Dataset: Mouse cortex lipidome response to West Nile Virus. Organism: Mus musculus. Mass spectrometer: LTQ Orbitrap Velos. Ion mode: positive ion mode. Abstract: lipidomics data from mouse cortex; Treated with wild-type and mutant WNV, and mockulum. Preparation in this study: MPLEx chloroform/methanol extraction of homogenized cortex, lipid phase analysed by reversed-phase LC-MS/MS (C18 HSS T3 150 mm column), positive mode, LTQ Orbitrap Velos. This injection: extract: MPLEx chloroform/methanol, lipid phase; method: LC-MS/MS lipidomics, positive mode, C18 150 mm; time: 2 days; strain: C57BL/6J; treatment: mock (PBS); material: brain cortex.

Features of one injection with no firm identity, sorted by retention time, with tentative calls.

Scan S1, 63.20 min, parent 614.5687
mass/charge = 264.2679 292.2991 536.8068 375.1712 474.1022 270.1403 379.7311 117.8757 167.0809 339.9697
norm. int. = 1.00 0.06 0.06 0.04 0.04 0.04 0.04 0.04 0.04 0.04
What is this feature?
Tentative composition C37H76NO5+. Confidence 0.56.

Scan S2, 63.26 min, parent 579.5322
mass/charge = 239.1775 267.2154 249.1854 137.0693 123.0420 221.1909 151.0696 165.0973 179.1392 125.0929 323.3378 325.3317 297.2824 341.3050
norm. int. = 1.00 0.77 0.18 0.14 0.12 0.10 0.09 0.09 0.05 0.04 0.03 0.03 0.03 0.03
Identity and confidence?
Ion formula C37H71O4+; adduct and structure open. A better scan would help confirm this.

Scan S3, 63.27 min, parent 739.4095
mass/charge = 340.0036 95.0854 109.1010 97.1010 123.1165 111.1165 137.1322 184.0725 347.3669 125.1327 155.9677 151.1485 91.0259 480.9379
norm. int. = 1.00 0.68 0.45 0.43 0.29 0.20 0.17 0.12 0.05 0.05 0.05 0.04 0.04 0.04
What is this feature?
Low-mass fragments fit 137.1322 C10H17+, 123.1165 C9H15+, 111.1165 C8H15+, 109.1010 C8H13+, 97.1010 C7H13+, 95.0854 C7H11+. No confident formula. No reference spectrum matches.

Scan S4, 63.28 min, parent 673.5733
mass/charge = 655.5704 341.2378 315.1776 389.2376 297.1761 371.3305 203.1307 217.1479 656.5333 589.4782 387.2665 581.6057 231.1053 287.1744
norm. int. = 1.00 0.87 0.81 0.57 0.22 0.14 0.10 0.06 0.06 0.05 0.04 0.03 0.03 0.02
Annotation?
Ion formula C43H77O5+; adduct and structure open. A better scan would help confirm this. Some main peaks are unassigned, so the spectrum may be mixed.

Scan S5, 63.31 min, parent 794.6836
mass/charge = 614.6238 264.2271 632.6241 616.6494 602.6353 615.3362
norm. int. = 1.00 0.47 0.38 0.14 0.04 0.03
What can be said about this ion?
Mass differences fit C6H12O6 to 614.6238. C48H92NO7+; most likely C48H93NO8 as [M+H-H2O]+. No structure assigned. Likely class: Sphingolipids. A better scan would help confirm this. Confidence 0.92.

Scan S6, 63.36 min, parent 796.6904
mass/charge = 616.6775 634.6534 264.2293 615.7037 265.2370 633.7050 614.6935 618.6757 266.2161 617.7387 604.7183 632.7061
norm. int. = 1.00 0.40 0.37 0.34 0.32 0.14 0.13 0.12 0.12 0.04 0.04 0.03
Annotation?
Tentative composition C48H92NO7+. The selected precursor is its M+2 isotope peak.

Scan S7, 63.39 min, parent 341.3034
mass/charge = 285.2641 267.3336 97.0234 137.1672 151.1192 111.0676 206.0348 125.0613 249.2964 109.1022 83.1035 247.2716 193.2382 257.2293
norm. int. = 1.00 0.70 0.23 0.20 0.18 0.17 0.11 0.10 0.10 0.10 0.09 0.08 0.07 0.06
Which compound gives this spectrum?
Ion formula C21H41O3+; adduct and structure open. A better scan would help confirm this. Some main peaks are unassigned, so the spectrum may be mixed.

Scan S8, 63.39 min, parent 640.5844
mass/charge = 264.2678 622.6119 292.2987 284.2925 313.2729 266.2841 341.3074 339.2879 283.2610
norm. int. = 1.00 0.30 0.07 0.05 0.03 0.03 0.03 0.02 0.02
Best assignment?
A weak lead: Cer 39:1;O4, C39H77NO5, [M+H]+. Confidence 0.79.

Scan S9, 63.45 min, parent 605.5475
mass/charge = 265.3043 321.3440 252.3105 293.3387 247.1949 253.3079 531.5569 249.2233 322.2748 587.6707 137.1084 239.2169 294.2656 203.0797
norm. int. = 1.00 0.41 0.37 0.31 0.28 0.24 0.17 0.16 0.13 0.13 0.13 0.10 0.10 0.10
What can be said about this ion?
Ion formula C39H73O4+; adduct and structure open. A better scan would help confirm this.

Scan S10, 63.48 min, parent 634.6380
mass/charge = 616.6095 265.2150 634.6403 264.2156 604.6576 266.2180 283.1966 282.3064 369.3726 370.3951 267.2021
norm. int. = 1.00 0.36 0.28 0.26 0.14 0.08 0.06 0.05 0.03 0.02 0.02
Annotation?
Tentative composition C42H82NO2+. The selected precursor is its M+2 isotope peak.

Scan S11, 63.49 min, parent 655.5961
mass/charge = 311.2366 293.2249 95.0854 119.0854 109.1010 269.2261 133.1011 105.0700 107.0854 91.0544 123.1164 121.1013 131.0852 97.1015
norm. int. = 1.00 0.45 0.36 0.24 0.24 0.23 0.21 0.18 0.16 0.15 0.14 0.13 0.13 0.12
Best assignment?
Tentative composition C39H79N2O5+. A better scan would help confirm this. Confidence 0.71.

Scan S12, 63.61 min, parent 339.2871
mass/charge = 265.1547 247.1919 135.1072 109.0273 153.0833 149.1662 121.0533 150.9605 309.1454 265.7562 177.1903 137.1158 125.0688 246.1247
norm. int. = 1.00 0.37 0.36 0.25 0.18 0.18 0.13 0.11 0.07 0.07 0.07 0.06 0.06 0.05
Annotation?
Ion formula C21H39O3+; adduct and structure open. A better scan would help confirm this. Some main peaks are unassigned, so the spectrum may be mixed.

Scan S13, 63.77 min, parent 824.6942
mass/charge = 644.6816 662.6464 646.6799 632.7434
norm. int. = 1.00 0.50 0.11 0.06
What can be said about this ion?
Mass differences fit C6H10O5 to 662.6464. [M+H]+ of HexCer 43:2;O2, C49H93NO8. A better scan would help confirm this. Confidence 0.92.

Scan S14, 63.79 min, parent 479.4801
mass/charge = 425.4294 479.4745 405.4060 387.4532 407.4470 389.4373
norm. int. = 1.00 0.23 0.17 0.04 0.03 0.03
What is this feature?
Tentative composition C32H63O2+. A better scan would help confirm this. Some main peaks are unassigned, so the spectrum may be mixed.

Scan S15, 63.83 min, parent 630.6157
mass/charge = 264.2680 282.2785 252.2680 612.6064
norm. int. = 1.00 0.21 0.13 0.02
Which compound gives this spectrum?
A weak lead: Cer 42:2;O2, C42H81NO3, [M+H-H2O]+. Confidence 0.51.

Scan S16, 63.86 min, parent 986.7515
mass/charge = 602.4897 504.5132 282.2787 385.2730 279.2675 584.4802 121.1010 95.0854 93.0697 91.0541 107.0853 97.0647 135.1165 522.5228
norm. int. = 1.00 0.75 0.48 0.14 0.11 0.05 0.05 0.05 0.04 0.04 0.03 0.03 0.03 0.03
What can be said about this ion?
Tentative composition C59H105NO8P+. Confidence 0.59.
Candidates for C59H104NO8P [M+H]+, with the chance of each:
  0.41 CCC=CCC=CCC=CCC=CCC=CCC=CCCC(=O)OC(COC=CCCCCCCCCCCCCCC)COP(=O)(O)OCCNC(=O)CCCCCCCCCCCCCCC
  0.59 something else

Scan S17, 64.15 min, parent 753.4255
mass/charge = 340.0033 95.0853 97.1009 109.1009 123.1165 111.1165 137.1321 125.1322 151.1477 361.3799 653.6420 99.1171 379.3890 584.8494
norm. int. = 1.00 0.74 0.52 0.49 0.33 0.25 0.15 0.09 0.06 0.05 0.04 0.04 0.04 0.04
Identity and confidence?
Low-mass fragments fit 151.1477 C11H19+, 137.1321 C10H17+, 125.1322 C9H17+, 123.1165 C9H15+, 111.1165 C8H15+, 109.1009 C8H13+, 97.1009 C7H13+, 95.0853 C7H11+. No confident formula. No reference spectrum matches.

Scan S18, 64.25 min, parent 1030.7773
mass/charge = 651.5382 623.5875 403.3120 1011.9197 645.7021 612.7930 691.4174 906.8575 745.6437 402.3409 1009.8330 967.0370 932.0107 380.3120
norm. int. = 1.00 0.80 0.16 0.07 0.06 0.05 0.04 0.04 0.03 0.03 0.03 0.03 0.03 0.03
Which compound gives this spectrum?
Tentative composition C61H109NO9P+.

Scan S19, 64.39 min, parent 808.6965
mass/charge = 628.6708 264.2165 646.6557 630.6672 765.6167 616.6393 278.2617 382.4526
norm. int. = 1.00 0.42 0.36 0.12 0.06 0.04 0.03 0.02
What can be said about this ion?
Ion formula C49H94NO7+; adduct and structure open. A better scan would help confirm this.

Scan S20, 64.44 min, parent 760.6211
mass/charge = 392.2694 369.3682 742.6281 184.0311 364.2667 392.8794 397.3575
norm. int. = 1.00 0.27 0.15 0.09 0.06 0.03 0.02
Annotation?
C43H87NO7P+; most likely C43H86NO7P as [M+H]+. No structure assigned. Likely class: Glycerophospholipids. A better scan would help confirm this. Confidence 0.92.

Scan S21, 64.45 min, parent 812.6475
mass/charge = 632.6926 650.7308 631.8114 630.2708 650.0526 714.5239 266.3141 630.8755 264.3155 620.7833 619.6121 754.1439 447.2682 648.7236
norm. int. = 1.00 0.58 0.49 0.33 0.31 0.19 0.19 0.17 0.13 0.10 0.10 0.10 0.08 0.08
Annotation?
Ion formula C47H91NO7P+; adduct and structure open. A better scan would help confirm this. Some main peaks are unassigned, so the spectrum may be mixed.

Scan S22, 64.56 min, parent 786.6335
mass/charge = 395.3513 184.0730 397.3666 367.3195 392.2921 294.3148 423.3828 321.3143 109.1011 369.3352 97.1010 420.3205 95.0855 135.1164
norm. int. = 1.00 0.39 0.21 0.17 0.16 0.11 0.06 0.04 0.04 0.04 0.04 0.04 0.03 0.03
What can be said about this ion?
A weak lead: PE O-40:2, C45H88NO7P, [M+H]+. Confidence 0.59.

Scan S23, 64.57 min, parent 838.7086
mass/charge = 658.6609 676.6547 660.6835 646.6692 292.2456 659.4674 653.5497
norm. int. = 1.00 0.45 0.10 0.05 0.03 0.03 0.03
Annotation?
Ion formula C50H96NO8+; adduct and structure open. Likely class: Sphingolipids. A better scan would help confirm this. Confidence 0.96.

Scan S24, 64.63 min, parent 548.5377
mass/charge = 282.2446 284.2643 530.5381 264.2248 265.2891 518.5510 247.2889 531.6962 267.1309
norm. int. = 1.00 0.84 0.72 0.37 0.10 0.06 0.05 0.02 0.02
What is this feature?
Ion formula C36H70NO2+; adduct and structure open. A better scan would help confirm this. Some main peaks are unassigned, so the spectrum may be mixed.

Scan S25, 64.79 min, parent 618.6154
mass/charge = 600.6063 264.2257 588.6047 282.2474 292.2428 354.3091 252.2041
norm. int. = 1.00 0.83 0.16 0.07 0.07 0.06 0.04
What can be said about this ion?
Mass differences fit H2O to 600.6063, CH2O to 588.6047. A weak lead: Cer 41:1;O2, C41H81NO3, [M+H-H2O]+. A better scan would help confirm this. Confidence 0.60.

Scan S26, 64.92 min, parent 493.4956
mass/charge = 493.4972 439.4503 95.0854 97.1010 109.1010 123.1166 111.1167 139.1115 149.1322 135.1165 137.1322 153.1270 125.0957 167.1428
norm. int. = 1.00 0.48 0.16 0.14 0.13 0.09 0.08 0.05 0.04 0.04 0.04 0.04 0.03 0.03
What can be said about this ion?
Low-mass fragments fit 149.1322 C11H17+, 139.1115 C9H15O+, 135.1165 C10H15+, 123.1166 C9H15+, 111.1167 C8H15+, 109.1010 C8H13+, 97.1010 C7H13+, 95.0854 C7H11+. Ranked ion formulas (unconfirmed): C33H65O2+ (score 0.88, explains 100%). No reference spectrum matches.

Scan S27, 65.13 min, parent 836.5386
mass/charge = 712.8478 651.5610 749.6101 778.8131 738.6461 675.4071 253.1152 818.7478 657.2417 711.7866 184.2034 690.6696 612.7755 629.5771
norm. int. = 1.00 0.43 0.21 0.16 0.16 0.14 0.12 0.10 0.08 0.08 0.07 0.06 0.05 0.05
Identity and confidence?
Ion formula C46H79NO10P+; adduct and structure open. A better scan would help confirm this.

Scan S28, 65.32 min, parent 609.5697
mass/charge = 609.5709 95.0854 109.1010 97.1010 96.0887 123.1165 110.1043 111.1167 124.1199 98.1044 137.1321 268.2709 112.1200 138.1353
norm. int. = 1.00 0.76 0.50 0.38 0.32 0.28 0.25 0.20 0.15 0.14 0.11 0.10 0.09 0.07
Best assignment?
Tentative composition C39H75O4+. The selected precursor is its M+2 isotope peak. Confidence 0.79.

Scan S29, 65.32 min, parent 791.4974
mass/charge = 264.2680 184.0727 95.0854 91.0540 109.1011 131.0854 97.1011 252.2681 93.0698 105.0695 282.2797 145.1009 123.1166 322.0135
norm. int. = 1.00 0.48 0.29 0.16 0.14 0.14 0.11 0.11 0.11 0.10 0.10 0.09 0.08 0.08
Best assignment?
Low-mass fragments fit 145.1009 C11H13+, 131.0854 C10H11+, 109.1011 C8H13+, 105.0695 C8H9+, 97.1011 C7H13+, 95.0854 C7H11+, 93.0698 C7H9+, 91.0540 C7H7+. No confident formula. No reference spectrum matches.
